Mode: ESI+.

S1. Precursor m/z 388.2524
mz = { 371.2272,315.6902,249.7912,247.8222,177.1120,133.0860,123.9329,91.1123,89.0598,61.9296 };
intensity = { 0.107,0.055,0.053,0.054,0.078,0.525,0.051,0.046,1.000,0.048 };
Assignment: [M+NH4]+ of C16H34O9, probably Octaethylene glycol, OCCOCCOCCOCCOCCOCCOCCOCCO. Class: Organooxygen compounds. Retention time: 1.9 min.
Ranked candidates for C16H34O9 [M+NH4]+: Octaethylene glycol, OCCOCCOCCOCCOCCOCCOCCOCCO: 0.88; other: 0.12
Peak assignments: 89.0598: C4H9O2+; 133.0860: C6H13O3+; 177.1120: C8H17O4+; 371.2272: C16H35O9+ (NH3 lost)

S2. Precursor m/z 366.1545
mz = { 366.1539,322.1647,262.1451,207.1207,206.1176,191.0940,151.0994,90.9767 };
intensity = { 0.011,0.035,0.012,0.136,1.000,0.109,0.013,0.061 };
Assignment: Best ion formula, uncertain: C18H24NO7+. Retention time: 1.8 min.
Peak assignments: 191.0940: C11H13NO2+•; 206.1176: C12H16NO2+; 366.1539: precursor

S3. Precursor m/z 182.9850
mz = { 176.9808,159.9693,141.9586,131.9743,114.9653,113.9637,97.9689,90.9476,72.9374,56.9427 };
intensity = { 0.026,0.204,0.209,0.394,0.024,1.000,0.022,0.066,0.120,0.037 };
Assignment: Likely inorganic or metal-containing ion. Retention time: 1.8 min.

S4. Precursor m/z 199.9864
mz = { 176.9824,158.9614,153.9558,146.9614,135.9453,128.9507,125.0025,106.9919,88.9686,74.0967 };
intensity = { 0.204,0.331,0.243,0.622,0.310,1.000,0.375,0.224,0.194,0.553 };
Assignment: Likely inorganic or metal-containing ion. Retention time: 1.9 min.

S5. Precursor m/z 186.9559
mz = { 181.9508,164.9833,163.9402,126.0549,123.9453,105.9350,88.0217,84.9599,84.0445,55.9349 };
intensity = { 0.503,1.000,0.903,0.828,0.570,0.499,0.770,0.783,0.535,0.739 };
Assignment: Likely inorganic or metal-containing ion. Retention time: 1.8 min.

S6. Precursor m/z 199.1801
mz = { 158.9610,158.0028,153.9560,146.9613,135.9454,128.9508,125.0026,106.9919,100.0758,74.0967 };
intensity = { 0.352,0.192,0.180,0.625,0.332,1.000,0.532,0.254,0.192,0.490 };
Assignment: Best ion formula, uncertain: C11H23N2O+. A better scan would help confirm this. Much of the strong signal is not assigned to this ion. Retention time: 1.9 min.

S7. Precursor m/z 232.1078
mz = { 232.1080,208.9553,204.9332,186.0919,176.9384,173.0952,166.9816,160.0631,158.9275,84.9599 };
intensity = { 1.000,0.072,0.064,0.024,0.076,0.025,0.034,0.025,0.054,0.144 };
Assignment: Likely inorganic or metal-containing ion. A better scan would help confirm this. Retention time: 2.0 min.

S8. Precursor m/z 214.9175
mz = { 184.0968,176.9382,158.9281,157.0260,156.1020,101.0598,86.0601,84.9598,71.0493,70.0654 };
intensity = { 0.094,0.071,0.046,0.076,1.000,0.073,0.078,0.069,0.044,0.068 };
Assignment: Unknown. Retention time: 1.8 min.

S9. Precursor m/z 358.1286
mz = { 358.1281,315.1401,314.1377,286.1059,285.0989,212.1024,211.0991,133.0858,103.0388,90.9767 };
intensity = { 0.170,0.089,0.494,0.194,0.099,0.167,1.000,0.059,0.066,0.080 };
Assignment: Best ion formula, uncertain: C19H20NO6+. Another ion of the same compound would help confirm this. Retention time: 1.9 min.
Peak assignments: 103.0388: C4H7O3+; 133.0858: C6H13O3+; 211.0991: C14H13NO+•; 286.1059: C16H16NO4+ (C3H4O2 lost); 314.1377: C18H20NO4+ (CO2 lost); 358.1281: precursor

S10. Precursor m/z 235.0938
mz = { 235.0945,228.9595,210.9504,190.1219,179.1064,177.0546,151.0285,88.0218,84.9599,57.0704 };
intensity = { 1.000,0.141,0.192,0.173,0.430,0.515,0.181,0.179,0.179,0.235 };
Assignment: Best ion formula, uncertain: C11H16NaO4+. A better scan would help confirm this. Retention time: 1.8 min.

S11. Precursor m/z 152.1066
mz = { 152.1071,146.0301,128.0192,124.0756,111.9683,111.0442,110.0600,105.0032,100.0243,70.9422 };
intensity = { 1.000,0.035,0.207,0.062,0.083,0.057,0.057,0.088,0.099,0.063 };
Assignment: Best ion formula, uncertain: C9H14NO+. A better scan would help confirm this. Retention time: 1.8 min.

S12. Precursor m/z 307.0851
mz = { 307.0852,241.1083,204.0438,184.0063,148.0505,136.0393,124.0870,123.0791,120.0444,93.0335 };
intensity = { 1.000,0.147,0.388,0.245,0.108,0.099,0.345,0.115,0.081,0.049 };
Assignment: [M+H]+ of C13H14N4O3S, probably Cc1cc(C)nc(NS(=O)(=O)c2ccc(NC=O)cc2)n1. Class: Benzene and substituted derivatives. Retention time: 2.0 min.
Ranked candidates for C13H14N4O3S [M+H]+: Cc1cc(C)nc(NS(=O)(=O)c2ccc(NC=O)cc2)n1: 0.73; other: 0.27
Peak assignments: 93.0335: C6H5O+; 120.0444: C7H6NO+; 123.0791: C6H9N3+•; 124.0870: C6H10N3+; 136.0393: C7H6NO2+; 148.0505: C7H6N3O+; 184.0063: C7H6NO3S+; 204.0438: C6H10N3O3S+; 241.1083: C13H13N4O+ (H2O2S lost); 307.0852: precursor

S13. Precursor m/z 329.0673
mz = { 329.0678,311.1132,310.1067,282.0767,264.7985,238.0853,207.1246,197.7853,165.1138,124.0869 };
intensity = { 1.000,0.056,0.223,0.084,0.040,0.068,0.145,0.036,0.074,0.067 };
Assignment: Composition C13H14N4NaO3S+; not identified further. Another ion of the same compound would help confirm this. Retention time: 2.0 min.

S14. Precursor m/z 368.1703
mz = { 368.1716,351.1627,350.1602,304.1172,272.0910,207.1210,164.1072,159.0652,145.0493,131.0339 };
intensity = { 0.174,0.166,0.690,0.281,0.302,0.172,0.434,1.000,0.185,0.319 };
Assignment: Ion C18H26NO7+, likely [M+H]+ of C18H25NO7; structure open. Retention time: 1.9 min.
Peak assignments: 131.0339: C5H7O4+; 145.0493: C6H9O4+; 159.0652: C7H11O4+; 164.1072: C10H14NO+; 272.0910: C15H14NO4+ (C3H12O3 lost); 304.1172: C16H18NO5+ (C2H8O2 lost); 350.1602: C18H24NO6+ (H2O lost); 368.1716: precursor

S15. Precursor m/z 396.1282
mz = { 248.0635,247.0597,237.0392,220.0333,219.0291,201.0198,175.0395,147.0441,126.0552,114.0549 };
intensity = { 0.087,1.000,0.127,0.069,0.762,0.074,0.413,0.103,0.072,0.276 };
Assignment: By mass alone: 114.0549 C5H8NO2+. Retention time: 1.9 min.

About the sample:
Sample origin: Mus musculus
Instrument: Q Exactive
Preparation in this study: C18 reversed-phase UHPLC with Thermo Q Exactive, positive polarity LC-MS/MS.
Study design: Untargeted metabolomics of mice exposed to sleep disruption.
Run details: strain: C57BL/6N; method: C18 reversed-phase UHPLC, positive mode, Q Exactive; material: standard mix; run type: standard
Title: ONR MouseStudy
Tags: Sleep disruption
